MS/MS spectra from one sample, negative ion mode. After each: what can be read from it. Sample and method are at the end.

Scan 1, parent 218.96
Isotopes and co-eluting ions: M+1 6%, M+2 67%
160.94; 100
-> Ion formula probably C8H5Cl2O3-. Retention 41.2 min. Energy setting: 35.

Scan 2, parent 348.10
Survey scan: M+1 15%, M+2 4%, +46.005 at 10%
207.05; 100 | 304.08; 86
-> Tentatively Ampicillin, CC1(C)SC2C(NC(=O)C(N)c3ccccc3)C(=O)N2C1C(=O)O or a related isomer (C16H19N3O4S, [M-H]-). This scan alone may not settle the call. Confidence 0.68. Retention 41.2 min. Energy setting: 35.
Possible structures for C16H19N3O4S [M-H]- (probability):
  Ampicillin, CC1(C)SC2C(NC(=O)C(N)c3ccccc3)C(=O)N2C1C(=O)O, p=0.68
  Penicillin T, CC1(C)SC2C(NC(=O)Cc3ccc(N)cc3)C(=O)N2C1C(=O)O, p=0.03
  something else, p=0.29

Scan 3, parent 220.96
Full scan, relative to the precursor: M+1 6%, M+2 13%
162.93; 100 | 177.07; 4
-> The ion is C8H5Cl2O3-. What was isolated is the M+2 isotope of that ion. Retention 41.2 min. Energy setting: 35.

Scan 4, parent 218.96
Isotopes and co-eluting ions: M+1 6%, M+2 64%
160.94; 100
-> Ion formula probably C8H5Cl2O3-. Retention 41.2 min. Energy setting: 35.

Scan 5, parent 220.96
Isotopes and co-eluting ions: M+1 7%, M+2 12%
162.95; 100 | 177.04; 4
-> The ion is C8H5Cl2O3-. What was isolated is the M+2 isotope of that ion. Retention 41.2 min. Energy setting: 35.

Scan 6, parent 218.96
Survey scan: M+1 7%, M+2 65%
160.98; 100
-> Ion formula probably C8H5Cl2O3-. This scan alone may not settle the call. Retention 41.3 min. Energy setting: 35.

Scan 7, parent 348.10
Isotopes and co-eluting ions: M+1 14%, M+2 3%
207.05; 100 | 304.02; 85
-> Tentatively Ampicillin, CC1(C)SC2C(NC(=O)C(N)c3ccccc3)C(=O)N2C1C(=O)O or a related isomer (C16H19N3O4S, [M-H]-). This scan alone may not settle the call. Confidence 0.68. Retention 41.3 min. Energy setting: 35.
Possible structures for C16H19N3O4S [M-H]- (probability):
  Ampicillin, CC1(C)SC2C(NC(=O)C(N)c3ccccc3)C(=O)N2C1C(=O)O, p=0.68
  Penicillin T, CC1(C)SC2C(NC(=O)Cc3ccc(N)cc3)C(=O)N2C1C(=O)O, p=0.03
  something else, p=0.29

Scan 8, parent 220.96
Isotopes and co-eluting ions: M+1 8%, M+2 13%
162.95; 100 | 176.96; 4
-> The ion is C8H5Cl2O3-. What was isolated is the M+2 isotope of that ion. Retention 41.3 min. Energy setting: 35.

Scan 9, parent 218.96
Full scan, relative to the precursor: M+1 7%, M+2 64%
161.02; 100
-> Ion formula probably C8H5Cl2O3-. This scan alone may not settle the call. Retention 41.3 min. Energy setting: 35.

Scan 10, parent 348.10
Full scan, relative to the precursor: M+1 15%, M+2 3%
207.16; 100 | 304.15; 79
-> Ion formula probably C16H18N3O4S-. This scan alone may not settle the call. Retention 41.3 min. Energy setting: 35.

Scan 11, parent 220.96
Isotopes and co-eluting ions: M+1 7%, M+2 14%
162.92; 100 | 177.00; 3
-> The ion is C8H5Cl2O3-. What was isolated is the M+2 isotope of that ion. Retention 41.3 min. Energy setting: 35.

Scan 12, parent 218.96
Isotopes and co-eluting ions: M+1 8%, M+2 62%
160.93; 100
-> The ion is C8H5Cl2O3-. This scan alone may not settle the call. Retention 41.3 min. Energy setting: 35.

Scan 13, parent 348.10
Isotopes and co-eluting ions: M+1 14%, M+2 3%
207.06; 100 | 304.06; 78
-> Ion formula probably C16H18N3O4S-. This scan alone may not settle the call. Retention 41.3 min. Energy setting: 35.

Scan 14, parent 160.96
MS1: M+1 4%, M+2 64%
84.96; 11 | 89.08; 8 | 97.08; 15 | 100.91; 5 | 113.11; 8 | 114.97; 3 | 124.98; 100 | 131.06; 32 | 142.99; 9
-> Ion formula probably C6H3Cl2O-. Confidence 0.71. Retention 41.3 min. Energy setting: 35.

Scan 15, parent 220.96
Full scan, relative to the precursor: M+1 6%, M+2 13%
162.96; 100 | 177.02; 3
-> The ion is C8H5Cl2O3-. What was isolated is the M+2 isotope of that ion. Retention 41.3 min. Energy setting: 35.

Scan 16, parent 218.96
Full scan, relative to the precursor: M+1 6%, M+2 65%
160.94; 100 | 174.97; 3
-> Likely formula C8H6Cl2O3 ([M-H]-, ion C8H5Cl2O3-). Retention 41.3 min. Energy setting: 35.

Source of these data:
Listed for the study as a whole: Jatropha curcas, blank sample
Instrument: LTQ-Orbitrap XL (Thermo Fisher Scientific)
Run details: dev stage: stage 4; tissue: fruit; isolate: KDRI2022_SE15_JC0004; organism: Jatropha curcas
Project: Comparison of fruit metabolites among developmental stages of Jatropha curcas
